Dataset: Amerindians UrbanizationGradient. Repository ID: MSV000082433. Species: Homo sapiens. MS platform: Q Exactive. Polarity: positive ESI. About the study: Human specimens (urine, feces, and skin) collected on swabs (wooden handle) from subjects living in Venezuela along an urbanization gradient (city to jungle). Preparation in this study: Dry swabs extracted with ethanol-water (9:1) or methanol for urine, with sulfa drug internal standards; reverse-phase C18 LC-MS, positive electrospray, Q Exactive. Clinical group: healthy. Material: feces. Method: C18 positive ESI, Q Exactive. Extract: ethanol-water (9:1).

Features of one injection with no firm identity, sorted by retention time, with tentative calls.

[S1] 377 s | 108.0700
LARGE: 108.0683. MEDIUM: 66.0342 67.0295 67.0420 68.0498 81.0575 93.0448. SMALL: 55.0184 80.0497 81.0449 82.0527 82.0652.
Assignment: Small ions: 93.0448 C5H5N2+, 81.0449 C4H5N2+, 80.0497 C5H6N+, 68.0498 C4H6N+, 67.0295 C3H3N2+, 66.0342 C4H4N+.

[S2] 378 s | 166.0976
LARGE: 122.0713 [C6H8N3+] 124.0870 [C6H10N3+] 125.0822. MEDIUM: 83.0605 [C4H7N2+] 120.0809 148.0869 [C8H10N3+] 166.0976 [C8H12N3O+ precursor]. SMALL: 56.0501 81.0450 95.0603 97.0761 107.0605 [C6H7N2+] 109.0762 123.0664 123.0749 138.1027 [C7H12N3+] 150.1025.
Assignment: Ion C8H12N3O+, likely [M+H]+ of C8H11N3O; structure open.
Structure candidates for C8H11N3O [M+H]+, most likely first: N-[(2-methylpyrimidin-4-yl)methyl]acetamide, CC(=O)NCc1ccnc(C)n1: 0.05; CC(=O)Cc1cnc(C)nc1N (in silico): 0.05; Cc1ncc(CCC=O)c(N)n1 (in silico): 0.03; something else: 0.87

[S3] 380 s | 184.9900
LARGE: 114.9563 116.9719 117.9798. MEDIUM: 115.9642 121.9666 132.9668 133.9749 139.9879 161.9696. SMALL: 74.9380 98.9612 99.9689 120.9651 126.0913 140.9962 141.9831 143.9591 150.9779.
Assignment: Likely inorganic or metal-containing ion.

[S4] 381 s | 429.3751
LARGE: 429.3728 [C29H49O2+ precursor]. MEDIUM: 57.0703 [C4H9+] 69.0702 [C5H9+] 81.0701 [C6H9+] 83.0856 [C6H11+] 85.0286 [C4H5O2+] 95.0856 [C7H11+] 109.1012 [C8H13+] 165.0910 [C10H13O2+] 175.1116 [C12H15O+] 411.3647 [C29H47O+]. SMALL: 71.0858 [C5H11+] 85.1013 [C6H13+] 93.0700 [C7H9+] 97.1013 [C7H13+] 107.0854 [C8H11+] 111.1167 [C8H15+] 123.1168 [C9H15+] 135.1167 159.1174 [C12H15+] 167.0701 393.3525 [C29H45+].
Assignment: [M+H]+ of C29H48O2; a weak lead is CCC(CCC(C)C1CCC2C3C(=O)C=C4CC(O)CCC4(C)C3CCC12C)C(C)C or something close to it. Class: Steroids and steroid derivatives.
Structure candidates for C29H48O2 [M+H]+, most likely first: CCC(CCC(C)C1CCC2C3C(=O)C=C4CC(O)CCC4(C)C3CCC12C)C(C)C: 0.39; Stigmastane-3,6-dione, CCC(CCC(C)C1CCC2C3CC(=O)C4CC(=O)CCC4(C)C3CCC12C)C(C)C: 0.08; CCC(CCC(C)C1CCC2C3C(C=O)=C4CC(O)CCC4(C)C3CCC12C)C(C)C: 0.04; CCC(CCC(C)C1CCC2C3C(=O)C(=O)C4CCCCC4(C)C3CCC12C)C(C)C: 0.03; something else: 0.46

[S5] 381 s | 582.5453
LARGE: 60.0448 [C2H6NO+] 282.2781 [C18H36NO+] 546.5244 [C36H68NO2+]. MEDIUM: 67.0546 [C5H7+] 69.0702 [C5H9+] 79.0545 [C6H7+] 81.0700 [C6H9+] 83.0858 [C6H11+] 93.0699 [C7H9+] 95.0856 [C7H11+] 97.1010 [C7H13+] 107.0855 [C8H11+] 109.1013 [C8H13+] 121.1014 135.1167 264.2679 [C18H34N+] 300.2891 [C18H38NO2+] 547.5285 564.5339 [C36H70NO3+]. SMALL: 149.1328 [C11H17+] 284.2950 [C18H38NO+] 563.5255.
Assignment: Probably Cer 36:1;O3, C36H71NO4, as [M+H]+.

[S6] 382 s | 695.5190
LARGE: 321.2398 [C18H34NaO3+] 695.5217 [C42H72NaO6+ precursor]. MEDIUM: 59.0496 [C3H7O+] 87.0442 [C4H7O2+]. SMALL: 57.0340 [C3H5O+] 67.0546 [C5H7+] 69.0703 71.0859 81.0701 [C6H9+] 95.0856 [C7H11+] 107.0857 109.1010 [C8H13+] 115.0754 117.0910 [C6H13O2+] 175.1331 322.2428 397.2705 [C24H38NaO3+].
Assignment: Ion formula probably C42H72NaO6+. This ion alone may not settle the call.

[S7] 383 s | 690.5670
LARGE: 299.2574 [C18H35O3+] 357.2790 [C24H37O2+]. MEDIUM: 81.0700 [C6H9+] 83.0856 [C6H11+] 95.0855 [C7H11+] 97.1012 [C7H13+] 109.1012 [C8H13+] 141.1273 [C9H17O+] 263.2367 [C18H31O+]. SMALL: 107.0855 [C8H11+] 121.1011 135.1167 147.1168 [C11H15+] 149.1325 [C11H17+] 161.1325 [C12H17+] 215.1795 [C16H23+] 221.1537 [C14H21O2+] 245.2261 [C18H29+] 281.2472 [C18H33O2+] 300.2607 339.2682 [C24H35O+] 358.2822.
Assignment: Ion C42H76NO6+, likely [M+NH4]+ of C42H72O6; structure open.

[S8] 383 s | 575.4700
LARGE: 67.0546 [C5H7+] 69.0703 [C5H9+] 81.0700 [C6H9+] 83.0859 [C6H11+] 93.0699 [C7H9+] 95.0857 [C7H11+] 97.1014 [C7H13+] 105.0700 [C8H9+] 107.0857 [C8H11+] 109.1011 [C8H13+] 119.0857 [C9H11+] 121.1010 133.1007 135.1168 145.1011 [C11H13+] 147.1168 [C11H15+] 557.4583 [C36H61O4+] 575.4634 [C36H63O5+ precursor]. MEDIUM: 123.1169 [C9H15+] 131.0855 [C10H11+] 161.1326 [C12H17+] 173.1331 [C13H17+].
Assignment: Ion formula probably C36H63O5+.

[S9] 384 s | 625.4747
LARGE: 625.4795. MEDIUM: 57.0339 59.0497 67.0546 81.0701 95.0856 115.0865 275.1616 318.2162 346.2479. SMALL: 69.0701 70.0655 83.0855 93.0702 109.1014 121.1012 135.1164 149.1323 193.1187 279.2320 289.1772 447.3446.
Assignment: Small ions: 149.1323 C11H17+, 115.0865 C5H11N2O+, 109.1014 C8H13+, 95.0856 C7H11+, 93.0702 C7H9+, 83.0855 C6H11+, 81.0701 C6H9+, 70.0655 C4H8N+, 69.0701 C5H9+, 67.0546 C5H7+, 59.0497 C3H7O+, 57.0339 C3H5O+. Possible markers: 70.0655 (proline immonium).

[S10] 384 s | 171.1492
LARGE: 72.0447 [C3H6NO+] 89.0710 [C3H9N2O+] 171.1493 [C9H19N2O+ precursor]. MEDIUM: 55.0548 [C4H7+] 83.0857 [C6H11+]. SMALL: 69.0703 97.1012 [C7H13+] 100.1118 125.0962.
Assignment: Ion C9H19N2O+, likely [M+H]+ of C9H18N2O; structure open.
Structure candidates for C9H18N2O [M+H]+, most likely first: 3-Cyclohexyl-1,1-dimethylurea, CN(C)C(=O)NC1CCCCC1: 0.28; something else: 0.72

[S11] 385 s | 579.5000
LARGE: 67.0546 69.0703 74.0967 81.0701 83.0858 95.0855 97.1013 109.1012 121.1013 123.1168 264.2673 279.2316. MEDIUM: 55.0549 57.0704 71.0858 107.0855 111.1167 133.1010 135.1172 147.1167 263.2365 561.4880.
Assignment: Neutral losses: H2O to 561.4880. Small ions: 147.1167 C11H15+, 123.1168 C9H15+, 111.1167 C8H15+, 109.1012 C8H13+, 107.0855 C8H11+, 97.1013 C7H13+, 95.0855 C7H11+, 83.0858 C6H11+, 81.0701 C6H9+, 74.0967 C4H12N+, 71.0858 C5H11+, 69.0703 C5H9+, 67.0546 C5H7+, 57.0704 C4H9+, 55.0549 C4H7+. Formula candidates: C37H63N4O+ 0.23.

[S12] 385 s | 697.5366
LARGE: 323.2556 [C18H36NaO3+] 397.2717 [C24H38NaO3+] 697.5380 [C42H74NaO6+ precursor]. MEDIUM: 59.0496 [C3H7O+]. SMALL: 57.0340 [C3H5O+] 81.0702 [C6H9+] 87.0441 [C4H7O2+] 95.0857 [C7H11+] 109.1014 115.0756 117.0907 [C6H13O2+] 121.1014 306.2793 324.2599 398.2770.
Assignment: Ion C42H74NaO6+, likely [M+Na]+ of C42H74O6; structure open. Class: Steroids and steroid derivatives.
Structure candidates for C42H74O6 [M+Na]+, most likely first: CCCCCCC(O)CCCCCCCCCCC(=O)OC1CCC2(C)C(CCC3C2CC(O)C2(C)C(C(C)CCC(=O)O)CCC32)C1 (in silico): 0.14; CCCCCCC(O)CCCCCCCCCCC(=O)OC1CCC2(C)C(C1)CC(O)C1C2CCC2(C)C(C(C)CCC(=O)O)CCC12 (in silico): 0.04; something else: 0.82

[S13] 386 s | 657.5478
LARGE: 357.2792 [C24H37O2+]. MEDIUM: 81.0701 [C6H9+] 95.0856 [C7H11+] 109.1013 [C8H13+] 121.1012 135.1169 147.1169 [C11H15+] 149.1326 [C11H17+] 161.1326 [C12H17+] 163.1481 [C12H19+] 215.1798 [C16H23+] 247.1692 [C16H23O2+] 265.2522 [C18H33O+] 283.2627 [C18H35O2+] 358.2825. SMALL: 59.0496 [C3H7O+] 107.0856 [C8H11+] 133.1013 175.1481 [C13H19+] 201.1635 [C15H21+] 261.1848 [C17H25O2+] 339.2674 [C24H35O+].
Assignment: Ion C42H73O5+, likely [M+H]+ of C42H72O5; structure open. Class: Steroids and steroid derivatives.
Structure candidates for C42H72O5 [M+H]+, most likely first: CCCCCCCCC=CCCCCCCCC(=O)OC1CCC2(C)C(CCC3C2CC(O)C2(C)C(C(C)CCC(=O)O)CCC32)C1: 0.30; CCCCCCCCC=CCCCCCCCC(=O)OC1CCC2(C)C(C1)CC(O)C1C2CCC2(C)C(C(C)CCC(=O)O)CCC12 (in silico): 0.07; something else: 0.63

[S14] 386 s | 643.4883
LARGE: 59.0496 [C3H7O+] 643.4914 [C38H68NaO6+ precursor]. MEDIUM: 73.0287 [C3H5O2+] 87.0441 [C4H7O2+] 89.0599 95.0854 [C7H11+] 117.0909 [C6H13O2+]. SMALL: 57.0340 [C3H5O+] 57.0704 [C4H9+] 69.0702 [C5H9+] 71.0859 [C5H11+] 81.0701 [C6H9+] 85.1012 [C6H13+] 115.0756 [C6H11O2+] 121.1011 133.0858 175.1333 [C9H19O3+] 233.1542 [C15H21O2+] 233.1756 [C12H25O4+] 363.2528 365.2664 447.3485 [C28H47O4+].
Assignment: Ion formula probably C38H68NaO6+. This ion alone may not settle the call.

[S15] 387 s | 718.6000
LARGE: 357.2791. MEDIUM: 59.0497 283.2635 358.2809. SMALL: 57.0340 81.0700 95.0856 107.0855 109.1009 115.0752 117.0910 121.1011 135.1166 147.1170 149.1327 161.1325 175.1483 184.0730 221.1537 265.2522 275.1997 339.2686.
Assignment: Small ions: 149.1327 C11H17+, 109.1009 C8H13+, 95.0856 C7H11+, 81.0700 C6H9+, 59.0497 C3H7O+, 57.0340 C3H5O+. Formula candidates: C44H80NO6+ 0.35.

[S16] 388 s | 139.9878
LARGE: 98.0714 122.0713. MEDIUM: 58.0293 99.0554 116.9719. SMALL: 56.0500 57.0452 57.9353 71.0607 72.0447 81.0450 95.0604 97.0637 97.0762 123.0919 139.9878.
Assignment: Unknown.

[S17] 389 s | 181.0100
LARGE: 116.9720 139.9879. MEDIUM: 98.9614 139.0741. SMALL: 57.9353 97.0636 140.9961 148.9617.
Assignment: Likely inorganic or metal-containing ion. A better scan would help confirm this.

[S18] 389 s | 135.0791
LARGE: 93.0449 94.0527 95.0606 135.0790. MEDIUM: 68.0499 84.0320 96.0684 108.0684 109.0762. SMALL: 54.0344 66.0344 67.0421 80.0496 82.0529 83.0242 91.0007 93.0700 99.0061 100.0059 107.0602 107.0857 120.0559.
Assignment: Neutral losses: HCN to 108.0684. Small ions: 107.0857 C8H11+, 107.0602 C6H7N2+, 95.0606 C5H7N2+, 68.0499 C4H6N+, 66.0344 C4H4N+.

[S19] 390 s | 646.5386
LARGE: 59.0497 [C3H7O+] 67.0546 [C5H7+] 81.0701 [C6H9+] 95.0857 [C7H11+] 107.0854 [C8H11+] 109.1012 [C8H13+] 262.2529 [C18H32N+] 264.2684 [C18H34N+] 365.2677 [C22H37O4+]. MEDIUM: 69.0703 [C5H9+] 83.0857 [C6H11+] 93.0699 [C7H9+] 97.1013 [C7H13+] 105.0702 [C8H9+] 117.0908 [C6H13O2+] 119.0857 [C9H11+] 121.1012 133.1013 135.1172 145.0609 250.2526 [C17H32N+] 367.2823 [C22H39O4+].
Assignment: Ion formula probably C40H72NO5+. This ion alone may not settle the call.

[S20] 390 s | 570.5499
LARGE: 81.0701 [C6H9+] 252.2687 [C17H34N+] 270.2789 [C17H36NO+] 299.2578 [C18H35O3+] 534.5242 [C35H68NO2+]. MEDIUM: 57.0704 [C4H9+] 60.0450 [C2H6NO+] 67.0546 [C5H7+] 69.0702 [C5H9+] 71.0859 [C5H11+] 83.0858 [C6H11+] 95.0856 [C7H11+] 97.1014 [C7H13+] 107.0855 [C8H11+] 109.1013 [C8H13+] 111.1170 [C8H15+] 121.1013 123.1167 [C9H15+] 141.1275 [C9H17O+] 263.2361 [C18H31O+] 535.5253 552.5356 [C35H70NO3+].
Assignment: Ion C35H72NO4+, likely [M+H]+ of C35H71NO4; structure open. Class: Sphingolipids.

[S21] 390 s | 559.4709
LARGE: 81.0701 [C6H9+] 95.0855 [C7H11+] 559.4688 [C36H63O4+ precursor]. MEDIUM: 55.0548 [C4H7+] 67.0547 [C5H7+] 69.0702 [C5H9+] 83.0857 [C6H11+] 93.0700 [C7H9+] 97.1014 [C7H13+] 105.0700 [C8H9+] 107.0854 [C8H11+] 109.1013 [C8H13+] 119.0855 [C9H11+] 121.1012 123.1169 [C9H15+] 131.0856 [C10H11+] 133.1015 135.1171 147.1165 [C11H15+] 149.1326 [C11H17+] 175.1481 [C13H19+] 231.1409.
Assignment: Ion formula probably C36H63O4+.

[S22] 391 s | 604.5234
LARGE: 604.5278 [C36H71NNaO4+ precursor]. MEDIUM: 81.0701 [C6H9+] 95.0856 [C7H11+] 109.1011 [C8H13+]. SMALL: 67.0546 [C5H7+] 69.0703 [C5H9+] 71.0856 [C5H11+] 83.0859 [C6H11+] 93.0700 [C7H9+] 97.1012 [C7H13+] 105.0700 [C8H9+] 107.0855 [C8H11+] 119.0858 [C9H11+] 121.1013 123.1169 [C9H15+] 125.0962 [C8H13O+] 133.1012 135.1169 147.1170 [C11H15+] 161.1327 [C12H17+] 297.2791 [C19H37O2+] 585.4838.
Assignment: Ion formula probably C36H71NNaO4+. This ion alone may not settle the call.
